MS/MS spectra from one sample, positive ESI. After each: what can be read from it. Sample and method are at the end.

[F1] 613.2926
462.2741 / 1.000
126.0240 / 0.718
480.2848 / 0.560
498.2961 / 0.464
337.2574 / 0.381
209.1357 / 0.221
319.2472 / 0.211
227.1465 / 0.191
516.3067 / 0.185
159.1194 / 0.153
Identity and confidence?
Unknown. Elutes at 6.4 min.

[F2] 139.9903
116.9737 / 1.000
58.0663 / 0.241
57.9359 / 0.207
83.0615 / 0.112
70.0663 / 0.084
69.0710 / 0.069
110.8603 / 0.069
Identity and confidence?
Reads as inorganic or metal-containing ion. A better scan would help confirm this. Elutes at 6.4 min.

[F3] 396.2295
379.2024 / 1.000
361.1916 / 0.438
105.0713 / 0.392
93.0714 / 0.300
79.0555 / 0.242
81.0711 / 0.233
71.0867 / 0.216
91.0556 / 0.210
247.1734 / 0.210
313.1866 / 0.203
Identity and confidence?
Losses from the precursor: NH3 to 379.2024, H2O + NH3 to 361.1916. Elutes at 6.5 min.

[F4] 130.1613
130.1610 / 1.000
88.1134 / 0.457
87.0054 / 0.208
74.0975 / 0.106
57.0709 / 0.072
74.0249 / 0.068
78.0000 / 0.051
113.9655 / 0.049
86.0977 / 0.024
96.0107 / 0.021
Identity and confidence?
Losses from the precursor: C3H6 to 88.1134, C4H8 to 74.0975. Elutes at 6.5 min.

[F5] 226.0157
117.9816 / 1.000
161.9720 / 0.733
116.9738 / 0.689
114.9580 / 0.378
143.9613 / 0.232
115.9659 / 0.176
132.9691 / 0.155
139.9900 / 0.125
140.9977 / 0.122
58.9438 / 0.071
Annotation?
Reads as inorganic or metal-containing ion. Elutes at 6.4 min.

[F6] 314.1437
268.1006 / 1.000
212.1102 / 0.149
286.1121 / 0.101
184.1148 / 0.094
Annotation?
Losses from the precursor: C2H4 to 286.1121, C2H6O to 268.1006. Elutes at 6.5 min.

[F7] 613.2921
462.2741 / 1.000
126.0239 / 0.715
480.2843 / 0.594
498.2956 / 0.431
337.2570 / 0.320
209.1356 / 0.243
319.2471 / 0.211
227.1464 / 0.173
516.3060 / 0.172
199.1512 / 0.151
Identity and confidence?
Unknown. Elutes at 6.5 min.

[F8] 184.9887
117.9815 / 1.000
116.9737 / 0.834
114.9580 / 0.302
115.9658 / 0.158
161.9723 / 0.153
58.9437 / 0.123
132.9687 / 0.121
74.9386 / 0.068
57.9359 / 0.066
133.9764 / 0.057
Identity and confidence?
Reads as inorganic or metal-containing ion. Elutes at 6.5 min.

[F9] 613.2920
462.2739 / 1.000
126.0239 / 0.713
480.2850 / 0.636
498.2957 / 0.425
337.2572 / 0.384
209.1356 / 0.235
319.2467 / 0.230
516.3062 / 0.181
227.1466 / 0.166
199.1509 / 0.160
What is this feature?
No annotation. Elutes at 6.4 min.

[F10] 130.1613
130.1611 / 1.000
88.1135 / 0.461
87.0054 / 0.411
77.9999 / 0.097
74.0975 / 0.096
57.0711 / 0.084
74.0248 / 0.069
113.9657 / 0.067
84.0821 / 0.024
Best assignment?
Losses from the precursor: C3H6 to 88.1135, C4H8 to 74.0975. Elutes at 6.4 min.

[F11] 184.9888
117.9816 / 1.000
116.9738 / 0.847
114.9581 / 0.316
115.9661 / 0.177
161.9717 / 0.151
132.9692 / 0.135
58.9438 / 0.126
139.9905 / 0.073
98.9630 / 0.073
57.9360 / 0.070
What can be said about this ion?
Reads as inorganic or metal-containing ion. Elutes at 6.4 min.

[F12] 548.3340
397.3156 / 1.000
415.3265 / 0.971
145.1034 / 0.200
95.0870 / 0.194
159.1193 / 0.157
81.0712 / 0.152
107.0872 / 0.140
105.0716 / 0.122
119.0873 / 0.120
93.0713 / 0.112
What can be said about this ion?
Tentative composition C27H51NO8P+. Elutes at 6.5 min.

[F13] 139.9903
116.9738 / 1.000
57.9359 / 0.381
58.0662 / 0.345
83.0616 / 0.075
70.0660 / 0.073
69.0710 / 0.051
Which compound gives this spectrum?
Reads as inorganic or metal-containing ion. A better scan would help confirm this. Elutes at 6.4 min.

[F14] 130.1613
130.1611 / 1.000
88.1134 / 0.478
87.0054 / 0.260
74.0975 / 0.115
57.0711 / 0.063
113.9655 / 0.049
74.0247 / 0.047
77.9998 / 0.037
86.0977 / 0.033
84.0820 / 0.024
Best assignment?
Losses from the precursor: C3H6 to 88.1134, C4H8 to 74.0975. Elutes at 6.4 min.

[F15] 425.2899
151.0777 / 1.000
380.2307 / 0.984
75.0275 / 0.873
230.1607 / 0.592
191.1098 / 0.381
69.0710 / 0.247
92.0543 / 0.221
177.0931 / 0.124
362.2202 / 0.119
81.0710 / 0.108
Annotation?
Tentative composition C24H41O6+. The call may need more than this one scan. Much of the strong signal is not assigned to this ion. Elutes at 6.6 min.

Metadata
Source: Mus musculus
Instrument: Q Exactive
Study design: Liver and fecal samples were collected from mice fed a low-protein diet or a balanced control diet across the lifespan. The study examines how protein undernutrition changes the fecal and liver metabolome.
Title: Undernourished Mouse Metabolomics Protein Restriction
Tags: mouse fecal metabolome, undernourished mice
